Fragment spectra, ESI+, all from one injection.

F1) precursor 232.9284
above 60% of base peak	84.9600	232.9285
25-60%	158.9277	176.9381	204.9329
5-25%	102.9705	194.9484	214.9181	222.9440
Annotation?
Likely inorganic or metal-containing ion. Confidence 0.80. Retention 2.9 min.

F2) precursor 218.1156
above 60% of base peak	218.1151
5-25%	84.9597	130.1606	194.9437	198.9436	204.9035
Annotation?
The ion is C11H17NNaO2+. This ion alone may not settle the call. Retention 2.8 min.

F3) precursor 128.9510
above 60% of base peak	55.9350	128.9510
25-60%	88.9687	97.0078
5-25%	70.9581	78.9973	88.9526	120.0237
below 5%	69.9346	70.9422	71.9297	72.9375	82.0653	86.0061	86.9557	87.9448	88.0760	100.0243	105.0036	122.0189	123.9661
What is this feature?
Likely inorganic or metal-containing ion. Confidence 0.80. Retention 2.8 min.

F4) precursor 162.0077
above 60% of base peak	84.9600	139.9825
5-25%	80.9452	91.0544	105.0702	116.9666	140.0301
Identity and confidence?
Likely inorganic or metal-containing ion. Confidence 0.80. Retention 2.7 min.

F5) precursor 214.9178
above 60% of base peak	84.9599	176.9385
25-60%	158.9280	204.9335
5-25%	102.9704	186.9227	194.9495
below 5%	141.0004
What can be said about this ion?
Likely inorganic or metal-containing ion. Confidence 0.80. Retention 2.8 min.

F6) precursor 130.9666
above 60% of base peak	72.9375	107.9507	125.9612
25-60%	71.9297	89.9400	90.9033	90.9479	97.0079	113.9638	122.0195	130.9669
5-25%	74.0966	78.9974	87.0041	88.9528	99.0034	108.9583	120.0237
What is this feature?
Probably not a sample metabolite as such: iron adduct ion, FeC2H5NO2+. Confidence 0.97. Retention 2.8 min.

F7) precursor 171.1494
above 60% of base peak	89.0711 [C3H9N2O+ loss of C6H10]	148.9772	171.1492 [precursor]
25-60%	72.0448 [C3H6NO+ loss of C6H13N]	130.9663
5-25%	83.0857 [C6H11+ loss of C3H8N2O]	88.9524	89.9398	97.0076	107.9502	125.9612	148.0188
below 5%	55.0547 [C4H7+]
Best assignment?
Tentatively 3-Cyclohexyl-1,1-dimethylurea, CN(C)C(=O)NC1CCCCC1 (C9H18N2O, [M+H]+). Confidence 0.59. Retention 2.9 min.
Possible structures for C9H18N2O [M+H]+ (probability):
  3-Cyclohexyl-1,1-dimethylurea, CN(C)C(=O)NC1CCCCC1: 59%
  other: 41%

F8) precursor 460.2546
above 60% of base peak	216.1235 [C10H18NO4+]
25-60%	159.0657 [C7H11O4+]
5-25%	81.0700 [C6H9+]	102.0913 [C5H12NO+]	115.0393 [C5H7O3+]	123.1169 [C9H15+]	460.2536 [precursor]
below 5%	176.0924 [C7H14NO4+]
Which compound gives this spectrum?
Ion formula probably C22H38NO9+. Confidence 0.75. Retention 2.7 min.

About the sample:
Mass spectrometer: Q Exactive
Study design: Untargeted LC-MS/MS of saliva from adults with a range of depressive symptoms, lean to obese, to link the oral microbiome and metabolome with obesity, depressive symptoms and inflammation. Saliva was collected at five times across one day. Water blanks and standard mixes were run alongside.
Run type: blank
Dataset: SEED - Saliva Dataset
